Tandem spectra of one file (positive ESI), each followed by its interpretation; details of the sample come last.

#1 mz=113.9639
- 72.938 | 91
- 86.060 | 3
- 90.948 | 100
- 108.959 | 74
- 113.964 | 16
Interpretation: Probably not a sample metabolite as such: iron adduct ion, FeC2H4NO+. Estimated probability 0.97. Eluted at 220 s.

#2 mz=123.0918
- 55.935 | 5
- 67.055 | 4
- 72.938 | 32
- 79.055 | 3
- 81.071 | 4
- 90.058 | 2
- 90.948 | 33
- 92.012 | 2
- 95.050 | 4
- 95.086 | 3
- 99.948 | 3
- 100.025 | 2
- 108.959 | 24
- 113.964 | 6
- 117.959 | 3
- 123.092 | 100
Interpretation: Tentative composition C7H11N2+. This spectrum alone may not be enough to confirm it. Eluted at 222 s.

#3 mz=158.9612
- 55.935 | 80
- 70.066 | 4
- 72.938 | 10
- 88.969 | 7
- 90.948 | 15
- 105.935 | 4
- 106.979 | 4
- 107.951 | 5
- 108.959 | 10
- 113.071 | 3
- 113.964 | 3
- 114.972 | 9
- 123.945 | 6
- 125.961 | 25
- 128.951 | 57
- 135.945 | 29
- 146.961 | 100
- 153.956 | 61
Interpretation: Likely inorganic or metal-containing ion. Estimated probability 0.80. Eluted at 222 s.

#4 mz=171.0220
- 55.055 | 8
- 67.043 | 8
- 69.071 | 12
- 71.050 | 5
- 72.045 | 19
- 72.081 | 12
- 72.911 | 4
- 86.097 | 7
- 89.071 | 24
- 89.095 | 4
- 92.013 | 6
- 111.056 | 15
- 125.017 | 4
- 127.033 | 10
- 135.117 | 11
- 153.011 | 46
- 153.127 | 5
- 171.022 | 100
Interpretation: Losses from the precursor: H2O to 153.011, CO2 to 127.033. By mass alone: 111.056 C5H7N2O+, 71.050 C4H7O+. Eluted at 223 s.

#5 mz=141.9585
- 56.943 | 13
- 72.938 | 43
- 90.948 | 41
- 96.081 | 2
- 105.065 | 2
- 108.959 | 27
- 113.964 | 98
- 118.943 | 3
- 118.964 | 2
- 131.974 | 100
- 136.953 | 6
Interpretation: Likely inorganic or metal-containing ion. Estimated probability 0.80. Eluted at 225 s.

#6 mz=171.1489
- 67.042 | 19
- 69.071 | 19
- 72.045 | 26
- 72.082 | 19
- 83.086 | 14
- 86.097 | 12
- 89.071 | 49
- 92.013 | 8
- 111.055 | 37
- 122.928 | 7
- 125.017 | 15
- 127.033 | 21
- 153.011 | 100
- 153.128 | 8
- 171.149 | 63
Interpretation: The ion is C9H19N2O+. Eluted at 227 s.

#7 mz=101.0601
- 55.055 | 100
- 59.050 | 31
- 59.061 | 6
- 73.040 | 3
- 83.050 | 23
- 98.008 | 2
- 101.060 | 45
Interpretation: Losses from the precursor: H2O to 83.050, C2H2O to 59.050, CH2O2 to 55.055. By mass alone: 83.050 C5H7O+. Eluted at 231 s.

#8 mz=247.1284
- 50.060 | 4
- 67.079 | 4
- 72.081 | 100 = C4H10N+ valine immonium
- 84.045 | 60 = C4H6NO+
- 92.015 | 5
- 118.086 | 82 = C5H12NO2+
- 124.072 | 5
- 130.050 | 17 = C5H8NO3+
- 156.101 | 8
- 170.169 | 5
- 184.097 | 29 = C9H14NO3+ (loss of CH5NO2)
- 230.103 | 27 = C10H16NO5+ (loss of NH3)
- 247.128 | 29 = precursor
Interpretation: Likely gamma-glutamylvaline, CC(C)C(NC(=O)CCC(N)C(=O)O)C(=O)O (C10H18N2O5, [M+H]+). Class: Carboxylic acids and derivatives. Estimated probability 0.71. Eluted at 235 s.
Ranked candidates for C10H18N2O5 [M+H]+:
  gamma-glutamylvaline, CC(C)C(NC(=O)CCC(N)C(=O)O)C(=O)O, p=0.71
  2-amino-5-[[(1S)-1-carboxybutyl]amino]-5-oxopentanoic acid, CCCC(NC(=O)CCC(N)C(=O)O)C(=O)O, p=0.04
  none of these, p=0.25

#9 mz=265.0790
- 107.008 | 6
- 110.060 | 7 = C6H8NO+
- 182.081 | 100 = C9H12NO3+ (loss of CH2NNaO2)
- 196.097 | 14 = C10H14NO3+ (loss of NNaO2)
- 265.079 | 19 = precursor
Interpretation: Likely Thymidine, Cc1cn(C2CC(O)C(CO)O2)c(=O)[nH]c1=O (C10H14N2O5, [M+Na]+). Class: Pyrimidine nucleosides. Another ion of the same compound would help confirm this. Estimated probability 0.73. Eluted at 240 s.

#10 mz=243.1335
- 56.048 | 4
- 78.878 | 4
- 84.045 | 21 = C4H6NO+
- 86.097 | 31 = C5H12N+
- 95.902 | 4
- 99.044 | 12 = C5H7O2+
- 117.055 | 16 = C5H9O3+
- 127.050 | 100 = C5H7N2O2+
- 129.065 | 7 = C5H9N2O2+
- 132.102 | 8 = C6H14NO2+
- 153.995 | 4
- 170.170 | 7
- 197.128 | 16 = C10H17N2O2+ (loss of CH2O2)
Interpretation: C11H19N2O4+; most likely C11H18N2O4 as [M+H]+. No structure assigned. Estimated probability 0.87. Eluted at 244 s.

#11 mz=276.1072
- 84.045 | 6 = C4H6NO+
- 96.045 | 8 = C5H6NO+
- 97.029 | 3
- 98.060 | 8 = C5H8NO+
- 109.029 | 5 = C6H5O2+
- 126.055 | 20 = C6H8NO2+
- 127.039 | 2
- 138.055 | 100 = C7H8NO2+
- 144.065 | 27 = C6H10NO3+
- 168.065 | 15 = C8H10NO3+
- 186.076 | 12 = C8H12NO4+ (loss of C3H6O3)
- 276.108 | 7 = precursor
Interpretation: Likely N-Acetylmuramic Acid, CC(=O)NC1C(O)OC(CO)C(O)C1OC(C)C(=O)O or a close isomer (C11H19NO8, [M+H-H2O]+). Class: Organooxygen compounds. Estimated probability 0.82. Eluted at 246 s.
Ranked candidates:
  N-Acetylmuramic Acid, CC(=O)NC1C(O)OC(CO)C(O)C1OC(C)C(=O)O as [M+H-H2O]+, p=0.39
  CC(O)=NC1C2OCC(O2)C(O)C1OC(C)C(=O)O as [M+H]+, p=0.13
  none of these, p=0.48

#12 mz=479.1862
- 84.045 | 7 = C4H6NO+
- 96.045 | 5 = C5H6NO+
- 98.061 | 5 = C5H8NO+
- 126.055 | 25 = C6H8NO2+
- 127.039 | 3
- 138.055 | 100 = C7H8NO2+
- 144.065 | 24 = C6H10NO3+
- 168.065 | 24 = C8H10NO3+
- 186.076 | 21 = C8H12NO4+
- 204.086 | 37 = C8H14NO5+
- 276.108 | 3
- 479.187 | 2 = precursor
Interpretation: Likely (NAG)(NAM)-None, CC(=O)NC1C(OC2C(CO)OC(O)C(NC(C)=O)C2OC(C)C(=O)O)OC(CO)C(O)C1O or a close isomer (C19H32N2O13, [M+H-H2O]+). Class: Organooxygen compounds. Estimated probability 0.82. Eluted at 248 s.
Ranked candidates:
  (NAG)(NAM)-None, CC(=O)NC1C(OC2C(CO)OC(O)C(NC(C)=O)C2OC(C)C(=O)O)OC(CO)C(O)C1O as [M+H-H2O]+, p=0.48
  (NAG)(anNAM)-None, CC(=O)NC1C(OC2C3COC(O3)C(NC(C)=O)C2OC(C)C(=O)O)OC(CO)C(O)C1O as [M+H]+, p=0.07
  beta-MurNAc-(1->4)-GlcpNAc, CC(=O)NC1C(O)OC(CO)C(OC2OC(CO)C(O)C(OC(C)C(=O)O)C2NC(C)=O)C1O as [M+H-H2O]+, p=0.07
  CC(=O)NC1C(OC(=O)C(C)OC2C(O)C(CO)OC(O)C2NC(C)=O)OC(CO)C(O)C1O as [M+H-H2O]+, p=0.03
  none of these, p=0.35

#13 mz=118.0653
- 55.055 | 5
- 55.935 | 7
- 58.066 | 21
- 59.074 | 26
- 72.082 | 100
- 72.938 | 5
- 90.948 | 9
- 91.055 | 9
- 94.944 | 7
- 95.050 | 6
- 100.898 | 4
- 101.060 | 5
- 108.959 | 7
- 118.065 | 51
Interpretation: The ion is C8H8N+. Eluted at 249 s.

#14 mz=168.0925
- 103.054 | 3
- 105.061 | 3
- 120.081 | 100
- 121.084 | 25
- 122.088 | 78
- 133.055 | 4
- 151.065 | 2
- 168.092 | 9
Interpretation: Losses from the precursor: CH2O2 to 122.088. Eluted at 250 s.

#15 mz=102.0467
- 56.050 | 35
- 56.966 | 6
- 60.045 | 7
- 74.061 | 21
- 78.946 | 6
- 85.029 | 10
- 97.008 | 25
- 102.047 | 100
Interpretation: No annotation. Eluted at 250 s.

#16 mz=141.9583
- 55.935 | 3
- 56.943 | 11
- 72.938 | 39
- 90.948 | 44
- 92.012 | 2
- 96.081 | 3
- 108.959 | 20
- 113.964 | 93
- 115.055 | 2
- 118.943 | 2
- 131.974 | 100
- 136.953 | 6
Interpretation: Likely inorganic or metal-containing ion. Estimated probability 0.80. Eluted at 251 s.

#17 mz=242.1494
- 81.973 | 5
- 83.061 | 100 = C4H7N2+
- 170.167 | 7 = C9H20N3+ (loss of C2O3)
- 192.128 | 7
- 196.144 | 31 = C10H18N3O+ (loss of CH2O2)
- 242.150 | 98 = precursor
Interpretation: C11H20N3O3+; most likely C11H19N3O3 as [M+H]+. No structure assigned. Estimated probability 0.90. Eluted at 253 s.
Ranked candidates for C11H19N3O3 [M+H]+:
  leuhistin, CC(C)CC(N)C(O)(Cc1c[nH]cn1)C(=O)O, p=0.22
  none of these, p=0.78

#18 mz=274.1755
- 75.894 | 6
- 86.097 | 100 = C5H12N+
- 127.000 | 7
- 157.133 | 57 = C8H17N2O+
- 161.091 | 13
- 185.128 | 15 = C9H17N2O2+ (loss of C3H7NO2)
- 221.236 | 7
Interpretation: C12H24N3O4+; most likely C12H23N3O4 as [M+H]+. No structure assigned. Class: Polypeptides. Estimated probability 0.98. Eluted at 255 s.
Ranked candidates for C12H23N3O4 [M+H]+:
  Ile-Ala-Ala, CCC(C)C(N)C(=O)NC(C)C(=O)NC(C)C(=O)O, p=0.13
  Leu-Ala-Ala, CC(C)CC(N)C(=O)NC(C)C(=O)NC(C)C(=O)O, p=0.07
  Ala-Ile-Ala, CCC(C)C(NC(=O)C(C)N)C(=O)NC(C)C(=O)O, p=0.05
  Ala-Leu-Ala, CC(C)CC(NC(=O)C(C)N)C(=O)NC(C)C(=O)O, p=0.03
  none of these, p=0.72

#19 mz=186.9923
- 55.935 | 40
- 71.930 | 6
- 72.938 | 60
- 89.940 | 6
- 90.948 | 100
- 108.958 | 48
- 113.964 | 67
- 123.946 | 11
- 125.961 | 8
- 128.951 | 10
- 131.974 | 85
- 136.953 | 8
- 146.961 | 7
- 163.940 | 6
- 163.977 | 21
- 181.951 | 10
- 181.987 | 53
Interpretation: Likely inorganic or metal-containing ion. Estimated probability 0.80. Eluted at 256 s.

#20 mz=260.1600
- 69.071 | 4
- 83.061 | 46 = C4H7N2+
- 84.045 | 49 = C4H6NO+
- 86.097 | 55 = C5H12N+
- 101.071 | 11 = C4H9N2O+
- 129.066 | 20 = C5H9N2O2+
- 132.102 | 28 = C6H14NO2+
- 143.118 | 8 = C7H15N2O+
- 169.134 | 3
- 171.113 | 3
- 196.144 | 22 = C10H18N3O+ (loss of CH2O2 + H2O)
- 197.128 | 68 = C10H17N2O2+ (loss of CH5NO2)
- 198.112 | 2
- 225.123 | 4
- 242.124 | 4
- 242.149 | 100
- 243.134 | 44 = C11H19N2O4+ (loss of NH3)
- 260.160 | 5 = precursor
Interpretation: C11H22N3O4+; most likely C11H21N3O4 as [M+H]+. No structure assigned. Class: Carboxylic acids and derivatives. Estimated probability 0.99. Eluted at 256 s.
Ranked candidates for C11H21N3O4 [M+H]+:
  Gln-Ile, CCC(C)C(NC(=O)C(N)CCC(N)=O)C(=O)O, p=0.10
  Gln-Leu, CC(C)CC(NC(=O)C(N)CCC(N)=O)C(=O)O, p=0.06
  none of these, p=0.84

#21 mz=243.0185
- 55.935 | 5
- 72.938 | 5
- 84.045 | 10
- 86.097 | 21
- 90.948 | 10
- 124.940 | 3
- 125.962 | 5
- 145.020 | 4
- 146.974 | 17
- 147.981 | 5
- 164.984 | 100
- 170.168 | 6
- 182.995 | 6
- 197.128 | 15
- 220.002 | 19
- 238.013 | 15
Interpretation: Probably not a sample metabolite as such: iron adduct ion, FeC8H13NO4+. Estimated probability 0.53. Eluted at 258 s.

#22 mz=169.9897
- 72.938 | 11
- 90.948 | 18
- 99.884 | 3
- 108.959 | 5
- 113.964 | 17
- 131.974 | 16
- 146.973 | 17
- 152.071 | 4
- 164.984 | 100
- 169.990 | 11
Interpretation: Likely inorganic or metal-containing ion. Estimated probability 0.80. Eluted at 259 s.

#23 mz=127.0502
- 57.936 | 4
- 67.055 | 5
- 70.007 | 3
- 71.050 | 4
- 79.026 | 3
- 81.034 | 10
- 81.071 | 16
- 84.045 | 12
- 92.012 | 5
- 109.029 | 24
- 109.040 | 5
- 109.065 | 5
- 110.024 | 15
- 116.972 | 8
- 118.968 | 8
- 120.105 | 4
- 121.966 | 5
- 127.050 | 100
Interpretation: C5H7N2O2+; most likely C5H6N2O2 as [M+H]+. No structure assigned. Eluted at 260 s.

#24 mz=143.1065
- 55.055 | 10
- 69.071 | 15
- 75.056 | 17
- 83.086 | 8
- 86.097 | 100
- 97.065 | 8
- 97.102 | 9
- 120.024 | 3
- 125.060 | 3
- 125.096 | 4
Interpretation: By mass alone: 97.102 C7H13+, 97.065 C6H9O+, 86.097 C5H12N+, 83.086 C6H11+, 75.056 C2H7N2O+. Possible markers: 86.097 (leucine or isoleucine immonium). Eluted at 261 s.

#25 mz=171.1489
- 55.055 | 10 = C4H7+
- 69.071 | 20 = C5H9+
- 72.045 | 26 = C3H6NO+ (loss of C6H13N)
- 75.056 | 24 = C2H7N2O+ (loss of C7H12)
- 83.086 | 21 = C6H11+ (loss of C3H8N2O)
- 86.097 | 100 = C5H12N+ (loss of C4H7NO)
- 89.071 | 40 = C3H9N2O+ (loss of C6H10)
- 110.072 | 11
- 143.118 | 42 = C7H15N2O+ (loss of C2H4)
- 165.987 | 7
- 171.149 | 73 = precursor
Interpretation: C9H19N2O+; most likely C9H18N2O as [M+H]+. No structure assigned. Estimated probability 0.86. Eluted at 261 s.

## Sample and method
MS platform: Q Exactive
Method: iterative inclusion list acquisition
Material: sewage sludge
Data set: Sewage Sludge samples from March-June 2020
